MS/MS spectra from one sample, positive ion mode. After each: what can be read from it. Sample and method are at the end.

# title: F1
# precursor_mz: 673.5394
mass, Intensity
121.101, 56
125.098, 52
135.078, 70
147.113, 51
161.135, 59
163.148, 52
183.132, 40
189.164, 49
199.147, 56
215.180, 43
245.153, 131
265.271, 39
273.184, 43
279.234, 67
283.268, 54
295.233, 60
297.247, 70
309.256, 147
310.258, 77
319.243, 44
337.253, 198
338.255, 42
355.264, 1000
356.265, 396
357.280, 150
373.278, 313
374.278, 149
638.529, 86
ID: [M+H]+ of C42H72O6; a weak lead is CCCCCCCCC=CCCCCCCCC(=O)OC1CCC2(C)C(C1)CC(O)C1C2CC(O)C2(C)C(C(C)CCC(=O)O)CCC12 or something close to it. This scan alone may not settle the call. Elutes at 492 s.
Peak assignments: 357.280 C24H37O2+ | 355.264 C24H35O2+ | 337.253 C24H33O+ | 319.243 C24H31+ | 309.256 C23H33+ | 273.184 C18H25O2+ | 245.153 C16H21O2+ | 215.180 C16H23+ | 199.147 C15H19+ | 189.164 C14H21+ | 163.148 C12H19+ | 121.101 C9H13+
Possible structures for C42H72O6 [M+H]+ (probability): CCCCCCCCC=CCCCCCCCC(=O)OC1CCC2(C)C(C1)CC(O)C1C2CC(O)C2(C)C(C(C)CCC(=O)O)CCC12, p=15% | not listed, p=85%

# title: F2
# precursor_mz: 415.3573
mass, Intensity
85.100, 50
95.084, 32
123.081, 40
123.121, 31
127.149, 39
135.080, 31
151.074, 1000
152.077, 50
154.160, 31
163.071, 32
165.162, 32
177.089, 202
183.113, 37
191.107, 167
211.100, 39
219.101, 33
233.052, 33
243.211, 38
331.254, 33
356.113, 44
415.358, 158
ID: Ion formula probably C28H47O2+. Elutes at 500 s.
Peak assignments: 415.358 C28H47O2+ precursor | 191.107 C12H15O2+ | 151.074 C9H11O2+ | 123.081 C8H11O+ | 85.100 C6H13+
Possible structures for C28H46O2 [M+H]+ (probability): CC(=CCCC1(C)CCc2cc(O)c(C)c(C)c2O1)CCCC(C)CCCC(C)C, p=14% | CC(C)=CCCC(C)CCCC(C)CCCC1(C)CCc2cc(O)c(C)c(C)c2O1, p=13% | CC(=CCCC(C)CCCC1(C)CCc2c(C)c(O)cc(C)c2O1)CCCC(C)C, p=10% | CC(=CCCC(C)CCCC1(C)CCc2cc(O)c(C)c(C)c2O1)CCCC(C)C, p=10% | CC(C)=CCCC(C)CCCC(C)CCCC1(C)CCc2c(C)c(O)cc(C)c2O1, p=9% | not listed, p=44%

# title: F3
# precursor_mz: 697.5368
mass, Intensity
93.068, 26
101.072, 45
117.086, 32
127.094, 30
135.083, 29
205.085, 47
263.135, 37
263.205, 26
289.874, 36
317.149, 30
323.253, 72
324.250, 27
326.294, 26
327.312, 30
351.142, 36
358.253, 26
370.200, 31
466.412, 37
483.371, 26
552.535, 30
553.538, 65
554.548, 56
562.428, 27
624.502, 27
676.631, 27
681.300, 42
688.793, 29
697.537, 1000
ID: Ion formula probably C42H74NaO6+. Another ion of the same compound would help confirm this. Elutes at 508 s.

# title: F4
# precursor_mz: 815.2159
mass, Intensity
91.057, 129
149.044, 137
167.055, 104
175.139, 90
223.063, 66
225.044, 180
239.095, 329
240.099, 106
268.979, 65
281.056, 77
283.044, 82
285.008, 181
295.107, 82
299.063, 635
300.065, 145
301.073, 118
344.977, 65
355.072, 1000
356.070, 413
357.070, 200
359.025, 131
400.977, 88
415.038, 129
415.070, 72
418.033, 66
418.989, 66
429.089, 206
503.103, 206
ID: Reads as siloxane background ion. Elutes at 548 s.

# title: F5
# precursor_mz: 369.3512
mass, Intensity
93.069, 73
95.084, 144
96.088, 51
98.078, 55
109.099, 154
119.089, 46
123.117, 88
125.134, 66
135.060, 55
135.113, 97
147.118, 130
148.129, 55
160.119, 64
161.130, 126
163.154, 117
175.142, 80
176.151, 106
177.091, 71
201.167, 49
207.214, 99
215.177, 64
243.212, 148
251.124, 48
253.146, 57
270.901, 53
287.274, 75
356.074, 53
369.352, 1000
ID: Ion formula probably C27H45+. Elutes at 552 s.

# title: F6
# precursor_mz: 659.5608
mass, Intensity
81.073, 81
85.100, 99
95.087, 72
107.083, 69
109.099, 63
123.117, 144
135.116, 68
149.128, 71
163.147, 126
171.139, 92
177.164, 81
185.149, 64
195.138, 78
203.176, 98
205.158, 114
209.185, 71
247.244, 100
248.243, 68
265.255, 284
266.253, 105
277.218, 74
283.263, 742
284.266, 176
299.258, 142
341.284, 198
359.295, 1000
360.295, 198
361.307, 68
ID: Likely formula C42H74O5 ([M+H]+, ion C42H75O5+). Elutes at 562 s.
Peak assignments: 361.307 C24H41O2+ | 359.295 C24H39O2+ | 341.284 C24H37O+ | 299.258 C18H35O3+ | 283.263 C18H35O2+ | 205.158 C14H21O+ | 195.138 C12H19O2+ | 177.164 C13H21+ | 171.139 C10H19O2+ | 163.147 C12H19+ | 135.116 C10H15+ | 123.117 C9H15+ | 95.087 C7H11+
